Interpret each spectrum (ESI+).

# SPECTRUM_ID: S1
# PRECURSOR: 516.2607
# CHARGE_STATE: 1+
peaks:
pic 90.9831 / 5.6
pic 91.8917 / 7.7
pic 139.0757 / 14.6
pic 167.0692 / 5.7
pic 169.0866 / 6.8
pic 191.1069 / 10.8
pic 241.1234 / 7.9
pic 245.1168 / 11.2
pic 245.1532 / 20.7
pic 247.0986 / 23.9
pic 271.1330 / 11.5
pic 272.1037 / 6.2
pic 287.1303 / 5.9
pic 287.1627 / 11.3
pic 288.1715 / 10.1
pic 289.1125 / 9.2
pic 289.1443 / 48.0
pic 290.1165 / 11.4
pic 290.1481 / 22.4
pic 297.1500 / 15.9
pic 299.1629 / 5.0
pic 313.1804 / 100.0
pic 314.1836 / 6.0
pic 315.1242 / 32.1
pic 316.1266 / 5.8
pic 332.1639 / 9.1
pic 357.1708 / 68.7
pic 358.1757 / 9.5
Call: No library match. No confident formula. Precursor loses C8H13NO5 to 313.1804. Small ions: 169.0866 C9H13O3+. Observed at 5.8 min.

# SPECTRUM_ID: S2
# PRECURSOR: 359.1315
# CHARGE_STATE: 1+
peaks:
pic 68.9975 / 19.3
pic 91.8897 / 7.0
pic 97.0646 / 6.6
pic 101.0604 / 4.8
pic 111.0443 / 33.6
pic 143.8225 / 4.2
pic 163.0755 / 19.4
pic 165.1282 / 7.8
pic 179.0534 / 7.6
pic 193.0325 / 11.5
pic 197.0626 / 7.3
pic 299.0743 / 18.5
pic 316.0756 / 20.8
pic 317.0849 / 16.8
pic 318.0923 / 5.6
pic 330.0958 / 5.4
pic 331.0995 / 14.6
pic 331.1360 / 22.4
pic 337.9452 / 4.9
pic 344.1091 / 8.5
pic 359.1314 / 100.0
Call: Fragments: 331.1360 C19H23O3S+, 163.0755 C10H11O2+, 111.0443 C6H7O2+. Tentative composition C20H23O4S+. Observed at 5.9 min.

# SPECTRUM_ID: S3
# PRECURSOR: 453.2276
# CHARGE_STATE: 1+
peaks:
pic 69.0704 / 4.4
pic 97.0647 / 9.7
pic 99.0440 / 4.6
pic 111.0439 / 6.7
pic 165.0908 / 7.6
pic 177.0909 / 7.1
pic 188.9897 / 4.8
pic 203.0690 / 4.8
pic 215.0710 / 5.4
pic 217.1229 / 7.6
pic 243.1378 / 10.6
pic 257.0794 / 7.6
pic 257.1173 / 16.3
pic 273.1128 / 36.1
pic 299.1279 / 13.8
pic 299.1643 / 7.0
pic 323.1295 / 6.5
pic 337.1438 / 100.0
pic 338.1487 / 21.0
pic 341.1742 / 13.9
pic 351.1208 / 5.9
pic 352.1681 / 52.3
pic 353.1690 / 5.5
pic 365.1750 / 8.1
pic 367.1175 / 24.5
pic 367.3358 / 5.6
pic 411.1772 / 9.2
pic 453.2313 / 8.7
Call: Main product ions: 367.1175 C21H19O6+, 337.1438 C21H21O4+, 273.1128 C16H17O4+. C27H33O6+; most likely C27H32O6 as [M+H]+. No structure assigned. Observed at 5.8 min.

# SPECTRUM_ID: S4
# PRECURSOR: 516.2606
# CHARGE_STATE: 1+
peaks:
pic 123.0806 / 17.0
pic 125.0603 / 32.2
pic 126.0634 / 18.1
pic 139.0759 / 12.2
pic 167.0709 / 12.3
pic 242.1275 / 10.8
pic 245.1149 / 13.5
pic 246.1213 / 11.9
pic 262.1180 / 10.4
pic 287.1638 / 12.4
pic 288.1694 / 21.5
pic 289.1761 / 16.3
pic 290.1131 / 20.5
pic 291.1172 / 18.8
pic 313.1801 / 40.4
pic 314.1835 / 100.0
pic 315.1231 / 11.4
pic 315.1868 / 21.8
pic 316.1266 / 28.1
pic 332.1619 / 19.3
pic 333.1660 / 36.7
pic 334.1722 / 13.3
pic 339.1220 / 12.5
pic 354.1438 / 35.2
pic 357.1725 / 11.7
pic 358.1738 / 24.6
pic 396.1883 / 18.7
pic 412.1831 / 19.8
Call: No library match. No confident formula. Precursor loses C8H13NO5 to 313.1801. Small ions: 167.0709 C9H11O3+, 139.0759 C8H11O2+, 125.0603 C7H9O2+. Observed at 5.9 min.

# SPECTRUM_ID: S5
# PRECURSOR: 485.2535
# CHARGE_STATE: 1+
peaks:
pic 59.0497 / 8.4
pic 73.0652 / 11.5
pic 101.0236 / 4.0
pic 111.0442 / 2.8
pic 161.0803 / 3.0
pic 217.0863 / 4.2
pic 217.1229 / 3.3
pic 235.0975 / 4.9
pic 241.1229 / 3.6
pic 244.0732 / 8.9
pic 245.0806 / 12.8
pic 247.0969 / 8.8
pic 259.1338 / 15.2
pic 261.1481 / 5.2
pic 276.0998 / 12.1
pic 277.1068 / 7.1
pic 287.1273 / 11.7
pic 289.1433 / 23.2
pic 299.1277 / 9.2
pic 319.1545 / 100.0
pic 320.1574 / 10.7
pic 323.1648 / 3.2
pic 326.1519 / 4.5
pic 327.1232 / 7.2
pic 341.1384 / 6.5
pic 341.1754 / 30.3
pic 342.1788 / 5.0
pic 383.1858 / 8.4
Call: Fragment formulas: 341.1754 C21H25O4+, 319.1545 C18H23O5+, 289.1433 C17H21O4+. Tentative composition C28H37O7+. Observed at 5.9 min.

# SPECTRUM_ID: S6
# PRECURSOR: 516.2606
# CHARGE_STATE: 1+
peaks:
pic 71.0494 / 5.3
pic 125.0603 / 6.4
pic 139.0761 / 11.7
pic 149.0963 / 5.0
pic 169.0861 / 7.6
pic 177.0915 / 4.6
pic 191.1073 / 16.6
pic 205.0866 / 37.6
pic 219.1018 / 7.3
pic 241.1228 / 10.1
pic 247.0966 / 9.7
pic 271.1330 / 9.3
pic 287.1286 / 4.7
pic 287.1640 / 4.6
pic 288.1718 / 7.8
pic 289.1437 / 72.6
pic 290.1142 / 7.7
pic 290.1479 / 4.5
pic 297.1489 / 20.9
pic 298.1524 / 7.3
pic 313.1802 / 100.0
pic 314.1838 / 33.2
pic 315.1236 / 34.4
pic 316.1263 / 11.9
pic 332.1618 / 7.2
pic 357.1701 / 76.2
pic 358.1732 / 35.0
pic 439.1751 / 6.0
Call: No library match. No confident formula. Precursor loses C8H13NO5 to 313.1802. Small ions: 149.0963 C10H13O+, 139.0761 C8H11O2+, 125.0603 C7H9O2+, 71.0494 C4H7O+. Observed at 5.8 min.

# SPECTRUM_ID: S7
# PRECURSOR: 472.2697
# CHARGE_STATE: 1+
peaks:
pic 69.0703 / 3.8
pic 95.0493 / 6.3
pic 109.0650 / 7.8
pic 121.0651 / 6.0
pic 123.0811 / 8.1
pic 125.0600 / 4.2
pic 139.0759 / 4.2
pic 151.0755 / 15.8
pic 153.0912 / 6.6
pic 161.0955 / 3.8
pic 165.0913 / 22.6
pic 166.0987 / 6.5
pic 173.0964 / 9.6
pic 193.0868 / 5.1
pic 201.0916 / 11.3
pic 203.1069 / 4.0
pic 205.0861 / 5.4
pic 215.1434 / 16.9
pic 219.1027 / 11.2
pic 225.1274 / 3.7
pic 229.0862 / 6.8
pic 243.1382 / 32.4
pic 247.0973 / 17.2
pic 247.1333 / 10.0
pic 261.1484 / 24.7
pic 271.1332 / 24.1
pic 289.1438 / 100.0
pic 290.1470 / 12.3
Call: C27H38NO6+; most likely C27H34O6 as [M+NH4]+. No structure assigned. Observed at 5.9 min.

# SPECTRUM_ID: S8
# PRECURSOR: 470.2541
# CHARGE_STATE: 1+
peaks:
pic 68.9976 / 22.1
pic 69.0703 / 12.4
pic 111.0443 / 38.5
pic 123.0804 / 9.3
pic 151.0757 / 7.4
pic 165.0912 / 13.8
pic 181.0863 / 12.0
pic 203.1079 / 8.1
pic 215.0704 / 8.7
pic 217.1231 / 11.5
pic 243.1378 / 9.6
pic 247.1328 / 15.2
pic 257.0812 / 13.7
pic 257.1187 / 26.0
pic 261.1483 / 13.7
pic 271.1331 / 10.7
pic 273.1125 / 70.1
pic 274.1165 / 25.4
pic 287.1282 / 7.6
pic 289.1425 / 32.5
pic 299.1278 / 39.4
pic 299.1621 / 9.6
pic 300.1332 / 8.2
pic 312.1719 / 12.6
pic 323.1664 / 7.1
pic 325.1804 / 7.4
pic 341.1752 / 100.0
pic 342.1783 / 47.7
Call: Fragments: 341.1752 C21H25O4+, 299.1278 C18H19O4+, 273.1125 C16H17O4+, 257.1187 C16H17O3+, 111.0443 C6H7O2+, 68.9976 C3HO2+. Tentative composition C27H36NO6+. Observed at 5.8 min.

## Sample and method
Organism: Homo sapiens
Instrument: Q Exactive
Study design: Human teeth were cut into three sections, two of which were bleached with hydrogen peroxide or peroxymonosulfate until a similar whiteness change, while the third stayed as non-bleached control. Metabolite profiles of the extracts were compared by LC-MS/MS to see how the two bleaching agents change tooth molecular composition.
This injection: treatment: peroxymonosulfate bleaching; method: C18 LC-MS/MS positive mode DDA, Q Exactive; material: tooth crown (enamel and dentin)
Data set: phase 3 300 human teeth samples
Keywords: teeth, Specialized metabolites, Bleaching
